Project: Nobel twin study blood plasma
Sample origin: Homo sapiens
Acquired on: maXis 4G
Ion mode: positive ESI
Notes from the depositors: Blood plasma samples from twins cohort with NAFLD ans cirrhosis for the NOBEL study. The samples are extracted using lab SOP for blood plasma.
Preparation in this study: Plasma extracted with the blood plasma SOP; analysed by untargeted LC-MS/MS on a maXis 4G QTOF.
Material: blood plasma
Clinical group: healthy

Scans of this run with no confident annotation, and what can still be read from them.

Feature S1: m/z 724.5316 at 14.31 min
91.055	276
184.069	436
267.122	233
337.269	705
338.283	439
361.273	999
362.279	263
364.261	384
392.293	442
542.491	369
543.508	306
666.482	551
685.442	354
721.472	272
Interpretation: Tentative composition C41H75NO7P+. A better scan would help confirm this.

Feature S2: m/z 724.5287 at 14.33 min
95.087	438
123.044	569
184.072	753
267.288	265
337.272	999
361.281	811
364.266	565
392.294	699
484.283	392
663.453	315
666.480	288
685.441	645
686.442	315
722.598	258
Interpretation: Fragments: 484.283 C25H43NO6P+, 364.266 C25H34NO+, 337.272 C21H37O3+, 123.044 C7H7O2+. Tentative composition C41H75NO7P+.

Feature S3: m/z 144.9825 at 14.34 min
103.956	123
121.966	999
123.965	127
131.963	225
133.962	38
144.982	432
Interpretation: Likely inorganic or metal-containing ion.

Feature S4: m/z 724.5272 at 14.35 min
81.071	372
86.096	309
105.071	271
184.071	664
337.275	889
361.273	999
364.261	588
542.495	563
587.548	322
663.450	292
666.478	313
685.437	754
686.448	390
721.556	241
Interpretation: Fragments: 361.273 C23H37O3+, 337.275 C21H37O3+. Tentative composition C41H75NO7P+.

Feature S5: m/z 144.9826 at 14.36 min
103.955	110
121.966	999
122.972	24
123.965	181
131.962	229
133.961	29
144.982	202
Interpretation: Likely inorganic or metal-containing ion. A better scan would help confirm this.

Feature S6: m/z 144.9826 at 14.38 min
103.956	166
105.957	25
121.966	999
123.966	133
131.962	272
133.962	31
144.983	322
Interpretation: Likely inorganic or metal-containing ion.

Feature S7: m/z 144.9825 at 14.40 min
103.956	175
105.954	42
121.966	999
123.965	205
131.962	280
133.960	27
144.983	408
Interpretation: Likely inorganic or metal-containing ion.

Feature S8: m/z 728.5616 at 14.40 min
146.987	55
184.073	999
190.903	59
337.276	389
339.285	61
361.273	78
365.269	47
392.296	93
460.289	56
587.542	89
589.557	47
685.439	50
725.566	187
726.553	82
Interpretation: Main product ions: 587.542 C39H71O3+, 361.273 C23H37O3+, 184.073 C5H15NO4P+. Tentative composition C41H79NO7P+. Likely class: Glycerophospholipids.

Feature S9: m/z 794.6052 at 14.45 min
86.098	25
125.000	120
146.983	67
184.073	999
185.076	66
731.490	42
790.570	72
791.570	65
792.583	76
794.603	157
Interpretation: Tentatively the lipid PC O-38:5 (C46H84NO7P, [M+H]+). A better scan would help confirm this.

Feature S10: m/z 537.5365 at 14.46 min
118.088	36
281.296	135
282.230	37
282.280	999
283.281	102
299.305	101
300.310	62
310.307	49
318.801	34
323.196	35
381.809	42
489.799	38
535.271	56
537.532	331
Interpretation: Ion C34H69N2O2+, likely [M+H]+ of C34H68N2O2; structure open. A better scan would help confirm this.
Candidates for C34H68N2O2 [M+H]+, with the chance of each: N-[2-(hexadecanoylamino)ethyl]hexadecanamide, CCCCCCCCCCCCCCCC(=O)NCCNC(=O)CCCCCCCCCCCCCCC (25%); 2-hexyl-N-[2-(2-hexyldecanoylamino)ethyl]decanamide, CCCCCCCCC(CCCCCC)C(=O)NCCNC(=O)C(CCCCCC)CCCCCCCC (4%); not listed (71%)

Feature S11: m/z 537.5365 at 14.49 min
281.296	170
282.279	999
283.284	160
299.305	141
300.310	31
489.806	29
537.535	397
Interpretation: [M+H]+ of C34H68N2O2; a weak lead is N-[2-(hexadecanoylamino)ethyl]hexadecanamide, CCCCCCCCCCCCCCCC(=O)NCCNC(=O)CCCCCCCCCCCCCCC or something close to it.
Candidates for C34H68N2O2 [M+H]+, with the chance of each: N-[2-(hexadecanoylamino)ethyl]hexadecanamide, CCCCCCCCCCCCCCCC(=O)NCCNC(=O)CCCCCCCCCCCCCCC (68%); not listed (32%)

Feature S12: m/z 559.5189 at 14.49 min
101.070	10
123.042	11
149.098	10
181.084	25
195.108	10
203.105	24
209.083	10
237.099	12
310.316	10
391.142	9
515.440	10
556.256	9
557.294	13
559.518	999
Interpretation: The ion is C34H68N2NaO2+. Another ion of the same compound would help confirm this.

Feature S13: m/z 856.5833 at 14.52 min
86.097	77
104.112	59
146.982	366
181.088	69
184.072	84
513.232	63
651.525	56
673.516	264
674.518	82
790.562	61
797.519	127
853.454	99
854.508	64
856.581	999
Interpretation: Fragment formulas: 146.982 C2H5NaO4P+, 86.097 C5H12N+. Ion C48H84NNaO8P+, likely [M+Na]+ of C48H84NO8P; structure open. Likely class: Glycerophospholipids.

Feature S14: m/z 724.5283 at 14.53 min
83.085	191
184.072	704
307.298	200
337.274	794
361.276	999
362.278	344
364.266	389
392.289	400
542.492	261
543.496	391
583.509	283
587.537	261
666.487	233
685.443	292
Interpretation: Precursor loses C2H8NO4P to 583.509. Fragments: 364.266 C25H34NO+, 361.276 C23H37O3+, 337.274 C21H37O3+, 184.072 C5H15NO4P+. Tentative composition C41H75NO7P+. Likely class: Glycerophospholipids.

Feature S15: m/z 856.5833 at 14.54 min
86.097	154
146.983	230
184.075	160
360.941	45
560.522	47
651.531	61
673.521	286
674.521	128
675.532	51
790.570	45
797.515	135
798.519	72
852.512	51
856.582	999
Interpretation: Probably PC 40:6, C48H84NO8P, as [M+Na]+.

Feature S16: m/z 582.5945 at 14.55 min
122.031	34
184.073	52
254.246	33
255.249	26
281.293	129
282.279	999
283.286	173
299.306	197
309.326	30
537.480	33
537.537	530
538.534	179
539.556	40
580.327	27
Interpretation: Precursor loses C2H7N to 537.537. Assigned ions: 538.534 C33H68N3O2+, 537.537 C34H69N2O2+, 299.306 C18H39N2O+, 282.279 C18H36NO+. Likely N-[2-(hexadecanoylamino)ethyl]octadecanamide, CCCCCCCCCCCCCCCCCC(=O)NCCNC(=O)CCCCCCCCCCCCCCC or a close isomer (C36H72N2O2, [M+NH4]+).
Candidates for C36H72N2O2 [M+NH4]+, with the chance of each: N-[2-(hexadecanoylamino)ethyl]octadecanamide, CCCCCCCCCCCCCCCCCC(=O)NCCNC(=O)CCCCCCCCCCCCCCC (72%); not listed (28%)

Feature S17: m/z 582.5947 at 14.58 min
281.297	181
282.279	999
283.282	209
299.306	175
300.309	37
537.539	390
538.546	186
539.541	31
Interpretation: Precursor loses C2H7N to 537.539. Fragments: 537.539 C34H69N2O2+, 299.306 C18H39N2O+, 282.279 C18H36NO+, 281.297 C18H37N2+. Likely N-[2-(hexadecanoylamino)ethyl]octadecanamide, CCCCCCCCCCCCCCCCCC(=O)NCCNC(=O)CCCCCCCCCCCCCCC or a close isomer (C36H72N2O2, [M+NH4]+).
Candidates for C36H72N2O2 [M+NH4]+, with the chance of each: N-[2-(hexadecanoylamino)ethyl]octadecanamide, CCCCCCCCCCCCCCCCCC(=O)NCCNC(=O)CCCCCCCCCCCCCCC (71%); not listed (29%)

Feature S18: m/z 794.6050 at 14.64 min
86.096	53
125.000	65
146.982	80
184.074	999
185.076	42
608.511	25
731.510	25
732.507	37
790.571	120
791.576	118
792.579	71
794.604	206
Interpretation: Peaks explained: 184.074 C5H15NO4P+, 125.000 C2H6O4P+, 86.096 C5H12N+. Tentative composition C46H85NO7P+. Likely class: Glycerophospholipids.

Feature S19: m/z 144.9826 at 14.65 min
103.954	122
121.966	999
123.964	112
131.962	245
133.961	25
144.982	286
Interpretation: Likely inorganic or metal-containing ion.

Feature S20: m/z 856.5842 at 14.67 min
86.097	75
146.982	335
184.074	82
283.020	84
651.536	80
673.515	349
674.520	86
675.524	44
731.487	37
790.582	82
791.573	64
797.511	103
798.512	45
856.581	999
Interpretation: Precursor loses C3H9N to 797.511. Fragment formulas: 797.511 C45H75NaO8P+, 146.982 C2H5NaO4P+, 86.097 C5H12N+. Ion C48H84NNaO8P+, likely [M+Na]+ of C48H84NO8P; structure open. Likely class: Glycerophospholipids.

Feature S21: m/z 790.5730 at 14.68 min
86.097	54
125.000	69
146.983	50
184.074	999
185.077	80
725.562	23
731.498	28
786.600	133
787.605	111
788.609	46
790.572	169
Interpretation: Main product ions: 146.983 C2H5NaO4P+, 86.097 C5H12N+. Tentative composition C44H82NNaO7P+. Likely class: Glycerophospholipids.

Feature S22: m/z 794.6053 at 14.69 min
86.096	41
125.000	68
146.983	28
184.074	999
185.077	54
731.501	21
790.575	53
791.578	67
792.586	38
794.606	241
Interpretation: Fragment formulas: 184.074 C5H15NO4P+, 125.000 C2H6O4P+. Tentative composition C46H85NO7P+.

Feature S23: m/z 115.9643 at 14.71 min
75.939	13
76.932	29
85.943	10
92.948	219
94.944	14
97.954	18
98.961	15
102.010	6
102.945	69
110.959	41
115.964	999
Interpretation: Likely inorganic or metal-containing ion.

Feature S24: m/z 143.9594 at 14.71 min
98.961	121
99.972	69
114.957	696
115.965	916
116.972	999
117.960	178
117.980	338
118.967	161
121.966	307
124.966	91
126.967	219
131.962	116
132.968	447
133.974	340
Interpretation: Likely inorganic or metal-containing ion.

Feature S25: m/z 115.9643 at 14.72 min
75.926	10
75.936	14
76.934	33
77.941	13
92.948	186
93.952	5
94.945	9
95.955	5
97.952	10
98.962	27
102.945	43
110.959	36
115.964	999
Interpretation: Likely inorganic or metal-containing ion.

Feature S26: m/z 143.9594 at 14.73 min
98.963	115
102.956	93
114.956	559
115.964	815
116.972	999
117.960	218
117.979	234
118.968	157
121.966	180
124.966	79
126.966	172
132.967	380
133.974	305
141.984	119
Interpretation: Likely inorganic or metal-containing ion.

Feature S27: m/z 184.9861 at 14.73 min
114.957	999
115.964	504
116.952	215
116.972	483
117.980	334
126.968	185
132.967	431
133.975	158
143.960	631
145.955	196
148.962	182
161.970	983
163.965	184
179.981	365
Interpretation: Likely inorganic or metal-containing ion.

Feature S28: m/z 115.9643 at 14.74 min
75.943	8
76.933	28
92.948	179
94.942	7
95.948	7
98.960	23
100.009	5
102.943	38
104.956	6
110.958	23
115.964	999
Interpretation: Likely inorganic or metal-containing ion.

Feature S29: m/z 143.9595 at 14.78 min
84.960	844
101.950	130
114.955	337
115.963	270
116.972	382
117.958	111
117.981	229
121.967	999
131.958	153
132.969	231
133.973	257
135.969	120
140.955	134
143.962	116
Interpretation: Likely inorganic or metal-containing ion.
